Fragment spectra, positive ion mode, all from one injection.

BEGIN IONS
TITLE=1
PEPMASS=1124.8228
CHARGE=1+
83.086 4 C6H11+
85.102 16 C6H13+
87.045 23 C4H7O2+
89.060 100 C4H9O2+
97.102 7 C7H13+
117.091 14 C6H13O2+
131.070 6 C6H11O3+
133.086 53 C6H13O3+
177.112 16 C8H17O4+
END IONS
Tentatively CCCCCCCCCCCCCCCCCCOCCOCCOCCOCCOCCOCCOCCOCCOCCOCCOCCOCCOCCOCCOCCOCCOCCOCCOCCO or a related isomer (C56H114O20, [M+NH4]+). Eluted at 6.2 min.
Candidates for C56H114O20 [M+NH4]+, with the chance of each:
- CCCCCCCCCCCCCCCCCCOCCOCCOCCOCCOCCOCCOCCOCCOCCOCCOCCOCCOCCOCCOCCOCCOCCOCCOCCO 41%
- other 59%

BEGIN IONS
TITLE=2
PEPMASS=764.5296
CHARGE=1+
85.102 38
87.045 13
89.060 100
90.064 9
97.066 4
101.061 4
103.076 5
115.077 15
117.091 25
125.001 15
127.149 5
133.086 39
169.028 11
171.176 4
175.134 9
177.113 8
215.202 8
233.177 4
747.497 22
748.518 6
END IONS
Fragments with one fitting formula: 133.086 C6H13O3+, 117.091 C6H13O2+, 89.060 C4H9O2+, 85.102 C6H13+. Possible markers: 133.086 (polyethylene glycol unit), 89.060 (polyethylene glycol unit). Eluted at 6.9 min.

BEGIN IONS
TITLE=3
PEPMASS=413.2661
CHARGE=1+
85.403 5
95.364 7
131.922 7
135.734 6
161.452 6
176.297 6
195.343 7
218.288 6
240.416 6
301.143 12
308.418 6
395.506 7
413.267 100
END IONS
The ion is C24H38NaO4+. This scan alone may not settle the call. Eluted at 8.4 min.

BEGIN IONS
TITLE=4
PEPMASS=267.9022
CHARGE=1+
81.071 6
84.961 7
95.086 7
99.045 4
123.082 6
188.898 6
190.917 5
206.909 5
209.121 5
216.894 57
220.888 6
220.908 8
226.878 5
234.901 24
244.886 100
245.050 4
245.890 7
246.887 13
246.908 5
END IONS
Reads as inorganic or metal-containing ion. Eluted at 8.1 min.

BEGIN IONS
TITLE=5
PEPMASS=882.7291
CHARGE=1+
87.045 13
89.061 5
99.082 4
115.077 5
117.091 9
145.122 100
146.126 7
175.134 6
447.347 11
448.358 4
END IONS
Fragments with one fitting formula: 145.122 C8H17O2+, 117.091 C6H13O2+, 87.045 C4H7O2+. Eluted at 7.3 min.

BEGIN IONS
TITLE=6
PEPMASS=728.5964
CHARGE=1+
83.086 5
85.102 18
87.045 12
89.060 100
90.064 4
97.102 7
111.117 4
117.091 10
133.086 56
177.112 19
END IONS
Fragments with one fitting formula: 133.086 C6H13O3+, 117.091 C6H13O2+, 97.102 C7H13+, 89.060 C4H9O2+, 87.045 C4H7O2+, 85.102 C6H13+. Possible markers: 133.086 (polyethylene glycol unit), 89.060 (polyethylene glycol unit). Eluted at 6.3 min.

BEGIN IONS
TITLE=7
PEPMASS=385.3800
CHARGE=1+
80.948 5
91.055 6 C7H7+
297.279 6 C19H37O2+ (C4H12N2 lost)
324.326 100 C21H42NO+ (C2H7NO lost)
325.329 28
385.379 13 C23H49N2O2+ (precursor)
END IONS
C23H49N2O2+; most likely C23H48N2O2 as [M+H]+. No structure assigned. Eluted at 7.7 min.
Candidates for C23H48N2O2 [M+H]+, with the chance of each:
- N,N-dimethyl-3-(octadecanoylamino)propan-1-amine oxide, CCCCCCCCCCCCCCCCCC(=O)NCCC[N+](C)(C)[O-] 49%
- other 51%

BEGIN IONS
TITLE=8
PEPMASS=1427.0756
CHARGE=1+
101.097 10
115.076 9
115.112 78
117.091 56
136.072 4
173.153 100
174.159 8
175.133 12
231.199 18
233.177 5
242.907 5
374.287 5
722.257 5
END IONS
Fragments with one fitting formula: 117.091 C6H13O2+, 115.112 C7H15O+. Eluted at 7.5 min.

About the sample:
Source given for the study: environmental samples
Acquired on: Q-Exactive
Preparation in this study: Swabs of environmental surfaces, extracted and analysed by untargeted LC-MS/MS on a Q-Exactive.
Setting: human habitat
Material: environmental swab
Title: MS Human Habitat Group 2
